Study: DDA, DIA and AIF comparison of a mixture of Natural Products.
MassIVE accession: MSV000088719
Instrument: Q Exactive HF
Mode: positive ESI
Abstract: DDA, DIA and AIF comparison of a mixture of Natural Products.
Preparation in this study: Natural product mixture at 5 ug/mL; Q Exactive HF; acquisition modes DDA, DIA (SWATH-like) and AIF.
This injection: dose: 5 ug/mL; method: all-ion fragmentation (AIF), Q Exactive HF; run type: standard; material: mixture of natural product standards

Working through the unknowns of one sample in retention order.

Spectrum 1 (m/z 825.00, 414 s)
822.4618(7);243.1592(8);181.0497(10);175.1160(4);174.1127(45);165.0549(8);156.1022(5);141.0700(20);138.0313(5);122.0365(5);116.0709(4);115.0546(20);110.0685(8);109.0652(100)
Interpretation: Low-mass fragments fit 174.1127 C8H16NO3+, 156.1022 C8H14NO2+, 141.0700 C11H9+, 115.0546 C9H7+, 109.0652 C7H9O+.

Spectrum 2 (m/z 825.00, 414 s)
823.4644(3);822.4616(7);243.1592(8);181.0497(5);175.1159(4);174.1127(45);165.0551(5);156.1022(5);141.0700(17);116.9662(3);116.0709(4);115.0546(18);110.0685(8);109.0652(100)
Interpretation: Low-mass fragments fit 174.1127 C8H16NO3+, 156.1022 C8H14NO2+, 141.0700 C11H9+, 115.0546 C9H7+, 109.0652 C7H9O+.

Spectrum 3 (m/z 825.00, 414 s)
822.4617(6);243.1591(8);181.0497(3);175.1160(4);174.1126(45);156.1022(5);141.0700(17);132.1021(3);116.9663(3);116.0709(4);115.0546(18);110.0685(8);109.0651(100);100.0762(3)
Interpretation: Low-mass fragments fit 174.1126 C8H16NO3+, 156.1022 C8H14NO2+, 141.0700 C11H9+, 115.0546 C9H7+, 109.0651 C7H9O+.

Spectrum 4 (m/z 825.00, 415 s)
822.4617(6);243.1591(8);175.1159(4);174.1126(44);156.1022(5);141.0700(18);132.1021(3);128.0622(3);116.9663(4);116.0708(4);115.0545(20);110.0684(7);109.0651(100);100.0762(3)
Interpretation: Low-mass fragments fit 174.1126 C8H16NO3+, 156.1022 C8H14NO2+, 141.0700 C11H9+, 115.0545 C9H7+, 109.0651 C7H9O+.

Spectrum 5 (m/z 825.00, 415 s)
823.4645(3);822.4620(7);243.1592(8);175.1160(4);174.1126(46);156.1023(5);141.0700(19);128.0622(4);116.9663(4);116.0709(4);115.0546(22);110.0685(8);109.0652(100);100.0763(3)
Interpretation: Low-mass fragments fit 174.1126 C8H16NO3+, 156.1023 C8H14NO2+, 141.0700 C11H9+, 115.0546 C9H7+, 109.0652 C7H9O+.

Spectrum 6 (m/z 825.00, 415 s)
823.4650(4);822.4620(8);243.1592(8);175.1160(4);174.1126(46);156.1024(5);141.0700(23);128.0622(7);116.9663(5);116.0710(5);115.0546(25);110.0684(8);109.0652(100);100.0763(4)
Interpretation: Low-mass fragments fit 174.1126 C8H16NO3+, 156.1024 C8H14NO2+, 141.0700 C11H9+, 115.0546 C9H7+, 109.0652 C7H9O+.

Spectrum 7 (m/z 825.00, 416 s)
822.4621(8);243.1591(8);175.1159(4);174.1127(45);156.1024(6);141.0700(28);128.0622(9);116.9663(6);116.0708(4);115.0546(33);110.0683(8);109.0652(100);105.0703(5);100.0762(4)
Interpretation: Low-mass fragments fit 174.1127 C8H16NO3+, 156.1024 C8H14NO2+, 141.0700 C11H9+, 115.0546 C9H7+, 109.0652 C7H9O+.

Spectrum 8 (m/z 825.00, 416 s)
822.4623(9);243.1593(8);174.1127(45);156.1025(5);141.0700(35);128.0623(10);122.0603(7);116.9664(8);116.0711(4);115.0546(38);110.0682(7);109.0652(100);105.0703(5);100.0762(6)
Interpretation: Low-mass fragments fit 174.1127 C8H16NO3+, 156.1025 C8H14NO2+, 141.0700 C11H9+, 122.0603 C7H8NO+, 115.0546 C9H7+, 109.0652 C7H9O+, 105.0703 C8H9+, 100.0762 C5H10NO+.

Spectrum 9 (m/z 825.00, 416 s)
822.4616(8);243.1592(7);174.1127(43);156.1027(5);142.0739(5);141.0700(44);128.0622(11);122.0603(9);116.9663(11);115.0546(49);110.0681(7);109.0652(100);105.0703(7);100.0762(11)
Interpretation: Low-mass fragments fit 174.1127 C8H16NO3+, 141.0700 C11H9+, 122.0603 C7H8NO+, 115.0546 C9H7+, 109.0652 C7H9O+, 105.0703 C8H9+, 100.0762 C5H10NO+.

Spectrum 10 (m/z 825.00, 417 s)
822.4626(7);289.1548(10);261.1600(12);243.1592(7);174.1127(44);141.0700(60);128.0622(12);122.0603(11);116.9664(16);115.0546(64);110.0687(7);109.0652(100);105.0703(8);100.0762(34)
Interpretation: Low-mass fragments fit 174.1127 C8H16NO3+, 141.0700 C11H9+, 122.0603 C7H8NO+, 115.0546 C9H7+, 109.0652 C7H9O+, 105.0703 C8H9+, 100.0762 C5H10NO+.

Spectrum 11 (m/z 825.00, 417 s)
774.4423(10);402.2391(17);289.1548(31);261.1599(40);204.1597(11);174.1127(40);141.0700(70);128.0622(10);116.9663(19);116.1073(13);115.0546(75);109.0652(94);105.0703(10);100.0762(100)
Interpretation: Low-mass fragments fit 174.1127 C8H16NO3+, 141.0700 C11H9+, 116.1073 C6H14NO+, 115.0546 C9H7+, 109.0652 C7H9O+, 105.0703 C8H9+, 100.0762 C5H10NO+.

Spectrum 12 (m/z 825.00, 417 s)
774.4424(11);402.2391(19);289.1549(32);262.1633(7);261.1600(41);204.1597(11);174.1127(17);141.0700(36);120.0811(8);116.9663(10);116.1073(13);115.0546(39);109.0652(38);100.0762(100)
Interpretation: Low-mass fragments fit 174.1127 C8H16NO3+, 141.0700 C11H9+, 120.0811 C8H10N+, 116.1073 C6H14NO+, 115.0546 C9H7+, 109.0652 C7H9O+, 100.0762 C5H10NO+.

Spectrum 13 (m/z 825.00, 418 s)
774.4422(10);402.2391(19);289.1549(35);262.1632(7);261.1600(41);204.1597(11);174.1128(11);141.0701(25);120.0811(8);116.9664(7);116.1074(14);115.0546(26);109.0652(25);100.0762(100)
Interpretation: Low-mass fragments fit 174.1128 C8H16NO3+, 141.0701 C11H9+, 120.0811 C8H10N+, 116.1074 C6H14NO+, 115.0546 C9H7+, 109.0652 C7H9O+, 100.0762 C5H10NO+.

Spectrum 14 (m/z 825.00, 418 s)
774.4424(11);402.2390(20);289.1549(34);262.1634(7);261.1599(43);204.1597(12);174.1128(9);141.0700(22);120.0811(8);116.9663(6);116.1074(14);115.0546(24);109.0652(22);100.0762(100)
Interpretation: Low-mass fragments fit 174.1128 C8H16NO3+, 141.0700 C11H9+, 120.0811 C8H10N+, 116.1074 C6H14NO+, 115.0546 C9H7+, 109.0652 C7H9O+, 100.0762 C5H10NO+.

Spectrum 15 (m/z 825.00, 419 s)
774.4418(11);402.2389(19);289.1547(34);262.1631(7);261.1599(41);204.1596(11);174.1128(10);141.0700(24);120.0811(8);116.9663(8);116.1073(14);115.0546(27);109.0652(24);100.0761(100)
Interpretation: Low-mass fragments fit 174.1128 C8H16NO3+, 141.0700 C11H9+, 120.0811 C8H10N+, 116.1073 C6H14NO+, 115.0546 C9H7+, 109.0652 C7H9O+, 100.0761 C5H10NO+.

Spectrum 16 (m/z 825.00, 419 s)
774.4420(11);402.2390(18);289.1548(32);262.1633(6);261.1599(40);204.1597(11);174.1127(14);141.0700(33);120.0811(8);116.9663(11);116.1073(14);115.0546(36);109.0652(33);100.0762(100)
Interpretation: Low-mass fragments fit 174.1127 C8H16NO3+, 141.0700 C11H9+, 120.0811 C8H10N+, 116.1073 C6H14NO+, 115.0546 C9H7+, 109.0652 C7H9O+, 100.0762 C5H10NO+.

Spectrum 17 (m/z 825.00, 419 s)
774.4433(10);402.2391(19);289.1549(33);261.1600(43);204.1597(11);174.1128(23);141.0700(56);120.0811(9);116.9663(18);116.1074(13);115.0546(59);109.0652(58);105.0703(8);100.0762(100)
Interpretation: Low-mass fragments fit 174.1128 C8H16NO3+, 141.0700 C11H9+, 120.0811 C8H10N+, 116.1074 C6H14NO+, 115.0546 C9H7+, 109.0652 C7H9O+, 105.0703 C8H9+, 100.0762 C5H10NO+.

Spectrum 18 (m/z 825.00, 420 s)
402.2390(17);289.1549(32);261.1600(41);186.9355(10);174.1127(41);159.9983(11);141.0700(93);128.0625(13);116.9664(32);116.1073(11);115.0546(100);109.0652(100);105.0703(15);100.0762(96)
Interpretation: Low-mass fragments fit 174.1127 C8H16NO3+, 141.0700 C11H9+, 116.1073 C6H14NO+, 115.0546 C9H7+, 109.0652 C7H9O+, 105.0703 C8H9+, 100.0762 C5H10NO+.

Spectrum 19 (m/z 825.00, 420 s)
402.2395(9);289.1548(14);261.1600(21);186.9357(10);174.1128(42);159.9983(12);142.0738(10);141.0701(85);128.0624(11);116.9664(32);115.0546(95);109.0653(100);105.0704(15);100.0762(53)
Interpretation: Low-mass fragments fit 174.1128 C8H16NO3+, 141.0701 C11H9+, 115.0546 C9H7+, 109.0653 C7H9O+, 105.0704 C8H9+, 100.0762 C5H10NO+.

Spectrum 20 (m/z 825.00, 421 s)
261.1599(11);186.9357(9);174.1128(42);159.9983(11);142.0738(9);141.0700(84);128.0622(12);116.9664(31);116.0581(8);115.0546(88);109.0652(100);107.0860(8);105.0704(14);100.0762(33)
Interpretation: Low-mass fragments fit 174.1128 C8H16NO3+, 141.0700 C11H9+, 115.0546 C9H7+, 109.0652 C7H9O+, 107.0860 C8H11+, 105.0704 C8H9+, 100.0762 C5H10NO+.

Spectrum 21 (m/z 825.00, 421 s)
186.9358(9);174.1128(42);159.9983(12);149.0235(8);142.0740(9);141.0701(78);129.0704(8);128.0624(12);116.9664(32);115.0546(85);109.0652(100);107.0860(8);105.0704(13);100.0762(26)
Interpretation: Low-mass fragments fit 174.1128 C8H16NO3+, 141.0701 C11H9+, 129.0704 C10H9+, 115.0546 C9H7+, 109.0652 C7H9O+, 107.0860 C8H11+, 105.0704 C8H9+, 100.0762 C5H10NO+.

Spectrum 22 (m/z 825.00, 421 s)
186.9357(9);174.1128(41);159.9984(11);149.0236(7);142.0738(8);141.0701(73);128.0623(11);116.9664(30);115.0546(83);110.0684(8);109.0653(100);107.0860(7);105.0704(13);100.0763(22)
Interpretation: Low-mass fragments fit 174.1128 C8H16NO3+, 141.0701 C11H9+, 115.0546 C9H7+, 109.0653 C7H9O+, 107.0860 C8H11+, 105.0704 C8H9+, 100.0763 C5H10NO+.

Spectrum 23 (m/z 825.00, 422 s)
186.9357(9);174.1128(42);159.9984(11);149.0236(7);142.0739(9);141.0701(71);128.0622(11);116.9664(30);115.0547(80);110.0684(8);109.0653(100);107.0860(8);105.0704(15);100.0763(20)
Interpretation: Low-mass fragments fit 174.1128 C8H16NO3+, 141.0701 C11H9+, 115.0547 C9H7+, 109.0653 C7H9O+, 107.0860 C8H11+, 105.0704 C8H9+, 100.0763 C5H10NO+.

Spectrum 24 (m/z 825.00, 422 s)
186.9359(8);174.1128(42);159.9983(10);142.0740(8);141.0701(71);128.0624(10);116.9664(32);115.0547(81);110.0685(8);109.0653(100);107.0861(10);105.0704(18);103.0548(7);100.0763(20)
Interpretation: Low-mass fragments fit 174.1128 C8H16NO3+, 141.0701 C11H9+, 115.0547 C9H7+, 109.0653 C7H9O+, 107.0861 C8H11+, 105.0704 C8H9+, 103.0548 C8H7+, 100.0763 C5H10NO+.

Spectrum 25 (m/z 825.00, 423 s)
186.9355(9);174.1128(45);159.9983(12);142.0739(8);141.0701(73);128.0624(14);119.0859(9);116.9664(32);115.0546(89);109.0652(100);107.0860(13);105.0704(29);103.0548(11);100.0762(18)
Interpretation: Low-mass fragments fit 174.1128 C8H16NO3+, 141.0701 C11H9+, 119.0859 C9H11+, 115.0546 C9H7+, 109.0652 C7H9O+, 107.0860 C8H11+, 105.0704 C8H9+, 103.0548 C8H7+, 100.0762 C5H10NO+.

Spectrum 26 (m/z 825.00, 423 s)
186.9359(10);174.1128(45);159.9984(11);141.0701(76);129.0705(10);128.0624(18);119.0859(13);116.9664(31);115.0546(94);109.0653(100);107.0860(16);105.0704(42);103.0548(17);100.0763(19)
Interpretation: Low-mass fragments fit 174.1128 C8H16NO3+, 141.0701 C11H9+, 129.0705 C10H9+, 119.0859 C9H11+, 115.0546 C9H7+, 109.0653 C7H9O+, 107.0860 C8H11+, 105.0704 C8H9+, 103.0548 C8H7+, 100.0763 C5H10NO+.

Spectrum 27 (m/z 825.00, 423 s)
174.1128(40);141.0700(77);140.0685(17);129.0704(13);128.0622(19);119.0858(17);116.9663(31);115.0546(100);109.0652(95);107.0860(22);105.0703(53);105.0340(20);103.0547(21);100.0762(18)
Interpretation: Low-mass fragments fit 174.1128 C8H16NO3+, 141.0700 C11H9+, 129.0704 C10H9+, 119.0858 C9H11+, 115.0546 C9H7+, 109.0652 C7H9O+, 107.0860 C8H11+, 105.0703 C8H9+, 103.0547 C8H7+, 100.0762 C5H10NO+.

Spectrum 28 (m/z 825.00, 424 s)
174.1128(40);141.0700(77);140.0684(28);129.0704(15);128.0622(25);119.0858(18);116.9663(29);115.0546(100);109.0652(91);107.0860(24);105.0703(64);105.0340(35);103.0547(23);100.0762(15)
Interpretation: Low-mass fragments fit 174.1128 C8H16NO3+, 141.0700 C11H9+, 129.0704 C10H9+, 119.0858 C9H11+, 115.0546 C9H7+, 109.0652 C7H9O+, 107.0860 C8H11+, 105.0703 C8H9+, 103.0547 C8H7+, 100.0762 C5H10NO+.

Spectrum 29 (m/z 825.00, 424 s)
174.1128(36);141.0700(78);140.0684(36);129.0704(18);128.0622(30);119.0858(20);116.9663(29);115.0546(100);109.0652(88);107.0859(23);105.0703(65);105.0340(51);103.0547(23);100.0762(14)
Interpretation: Low-mass fragments fit 174.1128 C8H16NO3+, 141.0700 C11H9+, 129.0704 C10H9+, 119.0858 C9H11+, 115.0546 C9H7+, 109.0652 C7H9O+, 107.0859 C8H11+, 105.0703 C8H9+, 103.0547 C8H7+, 100.0762 C5H10NO+.
